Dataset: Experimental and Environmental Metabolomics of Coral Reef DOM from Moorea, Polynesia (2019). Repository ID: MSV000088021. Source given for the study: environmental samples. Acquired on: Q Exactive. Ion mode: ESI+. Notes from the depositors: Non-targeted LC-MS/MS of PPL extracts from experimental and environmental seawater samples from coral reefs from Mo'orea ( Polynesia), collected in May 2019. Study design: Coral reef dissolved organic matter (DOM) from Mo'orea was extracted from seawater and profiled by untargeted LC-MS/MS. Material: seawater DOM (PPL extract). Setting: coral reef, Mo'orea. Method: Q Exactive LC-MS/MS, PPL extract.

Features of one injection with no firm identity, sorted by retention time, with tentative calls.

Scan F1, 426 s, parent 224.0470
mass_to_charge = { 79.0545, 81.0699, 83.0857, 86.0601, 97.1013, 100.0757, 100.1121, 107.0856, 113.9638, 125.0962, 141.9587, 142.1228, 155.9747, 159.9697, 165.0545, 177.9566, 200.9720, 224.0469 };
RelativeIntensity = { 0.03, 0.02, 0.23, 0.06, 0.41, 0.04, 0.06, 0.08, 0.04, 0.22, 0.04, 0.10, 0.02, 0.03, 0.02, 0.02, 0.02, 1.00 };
Fragments with one fitting formula: 107.0856 C8H11+, 86.0601 C4H8NO+, 81.0699 C6H9+, 79.0545 C6H7+.

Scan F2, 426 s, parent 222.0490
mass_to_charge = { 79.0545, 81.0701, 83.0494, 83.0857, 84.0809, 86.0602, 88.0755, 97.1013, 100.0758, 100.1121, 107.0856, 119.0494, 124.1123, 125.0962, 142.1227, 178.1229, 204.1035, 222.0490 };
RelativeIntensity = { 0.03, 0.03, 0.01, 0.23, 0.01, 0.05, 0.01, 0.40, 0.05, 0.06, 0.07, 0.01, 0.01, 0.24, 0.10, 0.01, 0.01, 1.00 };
ann = ["C6H7+", "C6H9+", "", "C6H11+", "", "C4H8NO+", "", "C7H13+", "C5H10NO+", "C6H14N+", "C8H11+", "", "", "", "C8H16NO+ (HBr lost)", "", "", "precursor"]
[M+H]+ of C8H16BrNO; best candidate, uncertain: 8-bromooctanamide, NC(=O)CCCCCCCBr. Class: Fatty Acyls. Estimated probability 0.51.
Chance of each structure for C8H16BrNO [M+H]+: 8-bromooctanamide, NC(=O)CCCCCCCBr, p=0.51; not listed, p=0.49

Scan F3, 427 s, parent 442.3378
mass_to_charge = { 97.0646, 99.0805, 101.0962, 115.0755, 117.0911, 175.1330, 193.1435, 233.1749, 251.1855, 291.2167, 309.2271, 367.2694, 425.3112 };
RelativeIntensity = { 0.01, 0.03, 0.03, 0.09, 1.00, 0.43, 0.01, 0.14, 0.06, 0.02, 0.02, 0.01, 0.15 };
ann = ["", "", "", "C6H11O2+", "C6H13O2+", "C9H19O3+", "", "C12H25O4+", "C12H27O5+", "", "", "", "C21H45O8+ (NH3 lost)"]
[M+NH4]+ of C21H44O8, probably PPG (7), CC(O)COC(C)COC(C)COC(C)COC(C)COC(C)COC(C)CO. Class: Organooxygen compounds. Estimated probability 0.76.
Chance of each structure for C21H44O8 [M+NH4]+: PPG (7), CC(O)COC(C)COC(C)COC(C)COC(C)COC(C)COC(C)CO, p=0.76; CC(O)COCC(C)OCC(C)OCC(C)OCC(C)OCC(C)OCC(C)O, p=0.04; not listed, p=0.20

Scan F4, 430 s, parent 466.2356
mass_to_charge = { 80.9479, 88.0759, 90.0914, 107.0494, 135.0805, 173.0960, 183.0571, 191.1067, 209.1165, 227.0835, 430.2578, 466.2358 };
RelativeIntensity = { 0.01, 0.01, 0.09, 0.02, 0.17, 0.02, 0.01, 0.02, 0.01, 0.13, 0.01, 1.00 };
ann = ["", "C4H10NO+", "C4H12NO+", "C7H7O+", "C9H11O+", "C12H13O+", "C10H12ClO+", "C12H15O2+", "C12H17O3+", "C12H16ClO2+", "", "precursor"]
Tentative composition C25H37ClNO5+. Class: Benzene and substituted derivatives. Estimated probability 0.61.

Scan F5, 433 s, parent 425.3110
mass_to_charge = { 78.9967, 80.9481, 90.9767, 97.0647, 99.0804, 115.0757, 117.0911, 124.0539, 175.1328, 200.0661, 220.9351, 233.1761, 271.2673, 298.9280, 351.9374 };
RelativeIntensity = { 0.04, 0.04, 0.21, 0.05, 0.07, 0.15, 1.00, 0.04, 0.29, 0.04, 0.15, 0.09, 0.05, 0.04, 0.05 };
ann = ["", "", "", "C6H9O+", "C6H11O+", "C6H11O2+", "C6H13O2+", "", "C9H19O3+", "", "", "", "", "", ""]
[M+H]+ of C21H44O8; best candidate, uncertain: PPG (7), CC(O)COC(C)COC(C)COC(C)COC(C)COC(C)COC(C)CO. Class: Organooxygen compounds. Estimated probability 0.66.
Chance of each structure for C21H44O8 [M+H]+: PPG (7), CC(O)COC(C)COC(C)COC(C)COC(C)COC(C)COC(C)CO, p=0.66; CC(O)COCC(C)OCC(C)OCC(C)OCC(C)OCC(C)OCC(C)O, p=0.07; OCCCOCCCOCCCOCCCOCCCOCCCOCCCO, p=0.06; not listed, p=0.21

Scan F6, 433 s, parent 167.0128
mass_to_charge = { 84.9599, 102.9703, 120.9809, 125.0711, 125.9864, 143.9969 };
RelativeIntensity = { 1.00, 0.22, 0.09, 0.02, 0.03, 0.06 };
Reads as inorganic or metal-containing ion. Estimated probability 0.80.

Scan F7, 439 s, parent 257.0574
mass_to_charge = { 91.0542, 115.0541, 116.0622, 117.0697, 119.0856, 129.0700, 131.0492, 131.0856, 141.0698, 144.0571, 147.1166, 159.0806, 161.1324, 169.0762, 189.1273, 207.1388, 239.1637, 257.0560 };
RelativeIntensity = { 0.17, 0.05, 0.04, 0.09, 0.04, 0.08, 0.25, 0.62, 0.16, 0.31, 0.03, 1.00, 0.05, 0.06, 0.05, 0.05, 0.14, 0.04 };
ann = ["C7H7+", "C9H7+", "", "C9H9+", "", "C10H9+", "C9H7O+", "C10H11+", "C11H9+", "C10H8O+•", "", "C11H11O+ (H3PO4 lost)", "", "", "", "", "", "precursor"]
Tentative composition C11H14O5P+. Estimated probability 0.61.

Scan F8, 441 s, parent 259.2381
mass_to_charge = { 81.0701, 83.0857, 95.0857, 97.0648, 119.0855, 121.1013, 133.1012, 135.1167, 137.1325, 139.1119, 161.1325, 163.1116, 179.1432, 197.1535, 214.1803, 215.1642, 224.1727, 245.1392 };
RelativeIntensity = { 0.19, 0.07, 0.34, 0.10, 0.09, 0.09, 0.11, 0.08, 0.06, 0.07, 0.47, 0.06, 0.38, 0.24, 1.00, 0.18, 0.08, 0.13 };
ann = ["C6H9+", "C6H11+", "C7H11+", "C6H9O+", "C9H11+", "C9H13+", "C10H13+", "C10H15+", "C10H17+", "C9H15O+", "", "", "", "", "C12H24NO2+ (C2H7N lost)", "", "", ""]
Tentative composition C14H31N2O2+. Another ion of the same compound would help confirm this. Estimated probability 0.75.

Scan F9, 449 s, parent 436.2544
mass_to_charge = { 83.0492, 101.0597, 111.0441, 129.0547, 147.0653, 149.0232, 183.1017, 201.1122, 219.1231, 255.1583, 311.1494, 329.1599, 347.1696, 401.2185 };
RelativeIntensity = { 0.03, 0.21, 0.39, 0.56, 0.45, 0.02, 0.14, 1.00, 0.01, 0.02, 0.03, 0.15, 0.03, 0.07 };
ann = ["", "C5H9O2+", "C6H7O2+", "C6H9O3+", "C6H11O4+", "", "C10H15O3+", "C10H17O4+", "", "", "", "", "", "C20H33O8+ (H2O + NH3 lost)"]
[M+NH4]+ of C20H34O9; best candidate, uncertain: (AA-BD)2 linear, O=C(O)CCCCC(=O)OCCCCOC(=O)CCCCC(=O)OCCCCO. Class: Hydroxy acids and derivatives. Estimated probability 0.63.
Chance of each structure for C20H34O9 [M+NH4]+: (AA-BD)2 linear, O=C(O)CCCCC(=O)OCCCCOC(=O)CCCCC(=O)OCCCCO, p=0.63; not listed, p=0.37

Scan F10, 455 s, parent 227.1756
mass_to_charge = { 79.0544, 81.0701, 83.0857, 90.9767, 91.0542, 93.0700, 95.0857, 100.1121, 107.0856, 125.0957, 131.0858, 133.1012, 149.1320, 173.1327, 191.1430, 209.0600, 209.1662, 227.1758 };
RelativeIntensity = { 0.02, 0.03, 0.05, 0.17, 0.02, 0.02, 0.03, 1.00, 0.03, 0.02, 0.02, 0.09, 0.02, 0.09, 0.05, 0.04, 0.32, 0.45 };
ann = ["", "", "C6H11+", "", "", "", "", "C6H14N+", "", "", "", "C10H13+ (C2H10N2O2 lost)", "", "", "", "", "", "precursor"]
[M+H]+ of C12H22N2O2; best candidate, uncertain: 1,8-diazacyclotetradecane-2,7-dione, O=C1CCCCC(=O)NCCCCCCN1. Estimated probability 0.62.
Chance of each structure for C12H22N2O2 [M+H]+: 1,8-diazacyclotetradecane-2,7-dione, O=C1CCCCC(=O)NCCCCCCN1, p=0.62; not listed, p=0.38

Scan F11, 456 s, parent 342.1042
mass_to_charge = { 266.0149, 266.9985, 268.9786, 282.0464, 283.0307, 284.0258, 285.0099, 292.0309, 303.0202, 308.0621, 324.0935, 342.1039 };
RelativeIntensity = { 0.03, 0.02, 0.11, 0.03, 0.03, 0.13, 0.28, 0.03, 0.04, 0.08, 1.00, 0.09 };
Neutral losses: H2O to 324.0935.

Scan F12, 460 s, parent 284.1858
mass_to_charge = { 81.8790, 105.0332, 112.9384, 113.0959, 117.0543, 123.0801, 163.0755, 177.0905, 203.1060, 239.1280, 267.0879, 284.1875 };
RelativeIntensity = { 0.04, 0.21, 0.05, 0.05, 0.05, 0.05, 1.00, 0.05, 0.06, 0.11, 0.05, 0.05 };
Tentative composition C15H26NO4+. Some main peaks are unassigned, so the spectrum may be mixed.

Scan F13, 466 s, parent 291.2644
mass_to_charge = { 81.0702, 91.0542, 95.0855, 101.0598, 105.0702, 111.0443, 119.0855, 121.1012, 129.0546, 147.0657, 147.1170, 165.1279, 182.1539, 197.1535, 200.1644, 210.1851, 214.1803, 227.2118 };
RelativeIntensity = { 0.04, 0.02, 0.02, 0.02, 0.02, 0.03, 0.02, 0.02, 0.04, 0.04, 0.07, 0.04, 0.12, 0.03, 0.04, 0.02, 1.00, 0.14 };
Candidate ion formulas, none certain: C15H35N2O3+ (score 0.11, explains 73%).

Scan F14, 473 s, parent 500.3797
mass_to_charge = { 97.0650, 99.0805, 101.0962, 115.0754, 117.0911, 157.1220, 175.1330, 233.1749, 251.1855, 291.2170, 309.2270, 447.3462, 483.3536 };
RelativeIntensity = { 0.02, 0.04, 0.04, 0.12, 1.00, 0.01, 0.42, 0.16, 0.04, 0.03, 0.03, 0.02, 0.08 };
ann = ["", "C6H11O+", "", "C6H11O2+", "C6H13O2+", "", "C9H19O3+", "C12H25O4+", "", "", "", "", "C24H51O9+ (NH3 lost)"]
[M+NH4]+ of C24H50O9, probably PPG (8), CC(O)COC(C)COC(C)COC(C)COC(C)COC(C)COC(C)COC(C)CO. Class: Organooxygen compounds. Estimated probability 0.77.
Chance of each structure for C24H50O9 [M+NH4]+: PPG (8), CC(O)COC(C)COC(C)COC(C)COC(C)COC(C)COC(C)COC(C)CO, p=0.77; OCCCOCCCOCCCOCCCOCCCOCCCOCCCOCCCO, p=0.05; CC(O)COC(C)COC(C)COC(C)COCC(C)OCC(C)OCC(C)OCC(C)O, p=0.04; not listed, p=0.14

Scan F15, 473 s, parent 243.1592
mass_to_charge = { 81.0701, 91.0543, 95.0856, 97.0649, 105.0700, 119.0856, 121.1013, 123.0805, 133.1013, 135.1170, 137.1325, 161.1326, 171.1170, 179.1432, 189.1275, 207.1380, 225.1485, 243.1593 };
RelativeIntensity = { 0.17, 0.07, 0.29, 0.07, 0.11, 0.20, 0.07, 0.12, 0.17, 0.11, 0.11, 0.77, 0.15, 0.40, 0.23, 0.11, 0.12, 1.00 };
ann = ["C6H9+", "C7H7+", "C7H11+", "C6H9O+", "C8H9+", "C9H11+", "C9H13+", "C8H11O+", "C10H13+", "C10H15+", "C10H17+", "C12H17+ (CH6O4 lost)", "C13H15+ (H8O4 lost)", "C12H19O+ (CH2O2 + H2O lost)", "C13H17O+ (3 H2O lost)", "C13H19O2+ (2 H2O lost)", "C13H21O3+ (H2O lost)", "precursor"]
A weak lead: FA 13:2;O2, C13H22O4, [M+H]+. Estimated probability 0.51.

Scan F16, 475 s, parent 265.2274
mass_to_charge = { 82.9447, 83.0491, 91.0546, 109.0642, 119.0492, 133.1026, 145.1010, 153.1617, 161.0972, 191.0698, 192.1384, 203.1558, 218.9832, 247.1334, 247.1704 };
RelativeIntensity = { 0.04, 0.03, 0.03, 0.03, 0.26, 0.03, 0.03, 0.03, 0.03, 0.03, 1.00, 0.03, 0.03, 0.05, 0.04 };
Candidate ion formulas, none certain: C16H29N2O+ (score 0.83, explains 53%). The first would be C16H28N2O as [M+H]+. Assuming C16H29N2O+: assigned ions: 192.1384 C12H18NO+, 119.0492 C8H7O+.

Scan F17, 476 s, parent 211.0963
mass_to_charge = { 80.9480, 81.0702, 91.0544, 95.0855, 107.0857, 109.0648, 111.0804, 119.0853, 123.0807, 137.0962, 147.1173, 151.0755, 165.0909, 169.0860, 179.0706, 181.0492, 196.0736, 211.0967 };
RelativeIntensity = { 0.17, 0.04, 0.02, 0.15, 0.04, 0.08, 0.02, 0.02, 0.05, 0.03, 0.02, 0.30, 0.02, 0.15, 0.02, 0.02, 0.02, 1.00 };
ann = ["", "C6H9+", "C7H7+", "C7H11+", "C8H11+", "C7H9O+", "C7H11O+", "C9H11+ (C2H4O4 lost)", "C8H11O+ (C3H4O3 lost)", "C9H13O+ (C2H2O3 lost)", "", "C9H11O2+ (C2H4O2 lost)", "C10H13O2+ (CH2O2 lost)", "C9H13O3+ (C2H2O lost)", "C10H11O3+ (CH4O lost)", "C9H9O4+ (C2H6 lost)", "", "precursor"]
Ion C11H15O4+, likely [M+H]+ of C11H14O4; structure open. Estimated probability 0.76.

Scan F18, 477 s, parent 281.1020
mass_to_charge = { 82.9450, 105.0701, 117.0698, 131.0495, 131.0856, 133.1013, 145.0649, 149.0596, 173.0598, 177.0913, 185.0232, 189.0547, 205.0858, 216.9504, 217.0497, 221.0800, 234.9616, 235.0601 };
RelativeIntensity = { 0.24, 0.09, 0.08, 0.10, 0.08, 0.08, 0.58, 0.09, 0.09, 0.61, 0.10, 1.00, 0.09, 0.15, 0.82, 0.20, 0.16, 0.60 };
ann = ["", "C8H9+", "C9H9+", "C9H7O+", "C10H11+", "C10H13+", "C10H9O+", "C9H9O2+", "C11H9O2+", "C11H13O2+", "", "C11H9O3+ (C3H8O3 lost)", "C12H13O3+ (C2H4O3 lost)", "", "C12H9O4+ (C2H8O2 lost)", "", "", "C12H11O5+ (C2H6O lost)"]
[M+H]+ of C14H16O6; best candidate, uncertain: dimethyl 2-[(4-methoxycarbonylphenyl)methyl]propanedioate, COC(=O)c1ccc(CC(C(=O)OC)C(=O)OC)cc1. Estimated probability 0.61.
Chance of each structure for C14H16O6 [M+H]+: dimethyl 2-[(4-methoxycarbonylphenyl)methyl]propanedioate, COC(=O)c1ccc(CC(C(=O)OC)C(=O)OC)cc1, p=0.61; trimethyl (2S)-2-phenylethane-1,1,2-tricarboxylate, COC(=O)C(C(=O)OC)C(C(=O)OC)c1ccccc1, p=0.03; not listed, p=0.36

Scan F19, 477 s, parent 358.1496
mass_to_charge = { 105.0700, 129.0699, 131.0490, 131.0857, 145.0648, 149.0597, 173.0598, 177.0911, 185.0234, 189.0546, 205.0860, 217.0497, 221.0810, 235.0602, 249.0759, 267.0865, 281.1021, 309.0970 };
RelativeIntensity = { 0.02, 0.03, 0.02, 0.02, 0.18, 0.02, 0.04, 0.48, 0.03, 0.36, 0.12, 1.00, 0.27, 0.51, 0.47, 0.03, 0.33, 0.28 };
ann = ["", "", "", "", "C10H9O+", "", "", "C11H13O2+", "", "C11H9O3+", "C12H13O3+", "", "C12H13O4+", "", "C13H13O5+", "", "C14H17O6+ (C2H7NO2 lost)", "C15H17O7+ (CH7NO lost)"]
Ion C16H24NO8+, likely [M+NH4]+ of C16H20O8; structure open. Class: Carboxylic acids and derivatives. Estimated probability 0.99.
Chance of each structure for C16H20O8 [M+NH4]+: COC(=O)C1C2C=CC(C1C(=O)OC)C(C(=O)OC)C2C(=O)OC, p=0.10; not listed, p=0.90

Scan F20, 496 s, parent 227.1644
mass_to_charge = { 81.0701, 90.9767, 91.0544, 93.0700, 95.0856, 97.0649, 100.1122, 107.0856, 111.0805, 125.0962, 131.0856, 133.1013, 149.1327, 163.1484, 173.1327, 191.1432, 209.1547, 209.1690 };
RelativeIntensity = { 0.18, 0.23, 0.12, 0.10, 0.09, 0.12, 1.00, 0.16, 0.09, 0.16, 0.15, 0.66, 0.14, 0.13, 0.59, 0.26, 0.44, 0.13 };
ann = ["C6H9+", "", "C7H7+", "C7H9+", "C7H11+", "C6H9O+", "", "C8H11+", "C7H11O+", "C8H13O+", "C10H11+ (C3H12O3 lost)", "C10H13+ (C3H10O3 lost)", "C11H17+ (C2H6O3 lost)", "C12H19+ (CH2O2 + H2O lost)", "C13H17+ (3 H2O lost)", "C13H19O+ (2 H2O lost)", "C13H21O2+ (H2O lost)", ""]
Ion C13H23O3+, likely [M+H]+ of C13H22O3; structure open. Estimated probability 0.86.

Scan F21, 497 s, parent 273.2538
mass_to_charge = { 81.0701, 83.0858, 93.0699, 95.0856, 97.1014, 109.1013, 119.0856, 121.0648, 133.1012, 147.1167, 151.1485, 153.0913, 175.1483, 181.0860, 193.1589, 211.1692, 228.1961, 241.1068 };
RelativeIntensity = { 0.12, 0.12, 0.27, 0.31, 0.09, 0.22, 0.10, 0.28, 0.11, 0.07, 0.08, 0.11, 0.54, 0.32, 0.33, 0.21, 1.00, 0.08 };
Candidate ion formulas, none certain: C15H33N2O2+ (score 0.13, explains 57%). Neutral losses: C2H7N to 228.1961. Fragments with one fitting formula: 151.1485 C11H19+, 109.1013 C8H13+, 97.1014 C7H13+, 95.0856 C7H11+, 83.0858 C6H11+, 81.0701 C6H9+.

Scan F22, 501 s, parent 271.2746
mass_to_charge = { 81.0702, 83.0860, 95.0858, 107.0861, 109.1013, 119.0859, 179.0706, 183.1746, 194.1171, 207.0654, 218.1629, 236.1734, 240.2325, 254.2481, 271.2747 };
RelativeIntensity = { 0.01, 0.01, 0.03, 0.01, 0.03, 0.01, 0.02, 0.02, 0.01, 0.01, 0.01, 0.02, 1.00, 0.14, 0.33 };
ann = ["", "", "", "", "", "", "", "", "", "", "", "", "C15H30NO+ (CH5N lost)", "C16H32NO+ (NH3 lost)", "precursor"]
Tentatively N-[3-(methylamino)propyl]dodecanamide, CCCCCCCCCCCC(=O)NCCCNC or a related isomer (C16H34N2O, [M+H]+). Estimated probability 0.67.
Chance of each structure for C16H34N2O [M+H]+: N-[3-(methylamino)propyl]dodecanamide, CCCCCCCCCCCC(=O)NCCCNC, p=0.67; not listed, p=0.33

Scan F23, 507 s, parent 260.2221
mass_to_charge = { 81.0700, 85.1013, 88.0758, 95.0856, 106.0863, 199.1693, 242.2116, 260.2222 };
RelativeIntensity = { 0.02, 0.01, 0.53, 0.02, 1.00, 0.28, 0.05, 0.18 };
ann = ["", "", "C4H10NO+", "", "C4H12NO2+ from *N(CCO)CCO", "C12H23O2+ (C2H7NO lost)", "C14H28NO2+ (H2O lost)", "precursor"]
[M+H]+ of C14H29NO3, probably N,N-bis(2-hydroxyethyl)decanamide, CCCCCCCCCC(=O)N(CCO)CCO. Class: Fatty Acyls. Estimated probability 0.77.
Chance of each structure for C14H29NO3 [M+H]+: N,N-bis(2-hydroxyethyl)decanamide, CCCCCCCCCC(=O)N(CCO)CCO, p=0.77; not listed, p=0.23

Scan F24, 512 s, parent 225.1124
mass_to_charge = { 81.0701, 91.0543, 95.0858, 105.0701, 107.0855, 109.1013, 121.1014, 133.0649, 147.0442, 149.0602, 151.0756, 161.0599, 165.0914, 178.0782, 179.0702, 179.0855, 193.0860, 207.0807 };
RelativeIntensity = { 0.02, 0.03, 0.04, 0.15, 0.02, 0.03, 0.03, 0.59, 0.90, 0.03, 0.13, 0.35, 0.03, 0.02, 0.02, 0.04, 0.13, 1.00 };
ann = ["", "", "C7H11+", "C8H9+", "", "", "", "C9H9O+ (C3H8O3 lost)", "C9H7O2+ (C3H10O2 lost)", "", "C9H11O2+ (C3H6O2 lost)", "C10H9O2+ (C2H8O2 lost)", "", "", "", "", "C11H13O3+ (CH4O lost)", ""]
Ion C12H17O4+, likely [M+H]+ of C12H16O4; structure open. Estimated probability 0.91.

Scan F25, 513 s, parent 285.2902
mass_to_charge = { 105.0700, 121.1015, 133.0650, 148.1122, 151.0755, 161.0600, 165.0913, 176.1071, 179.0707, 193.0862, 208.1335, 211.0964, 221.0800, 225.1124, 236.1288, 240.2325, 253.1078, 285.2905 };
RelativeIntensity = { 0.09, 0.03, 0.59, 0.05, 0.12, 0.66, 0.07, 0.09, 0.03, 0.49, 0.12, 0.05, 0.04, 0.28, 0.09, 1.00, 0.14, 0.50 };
Composition C17H37N2O+; not identified further. This scan alone may not settle the call.
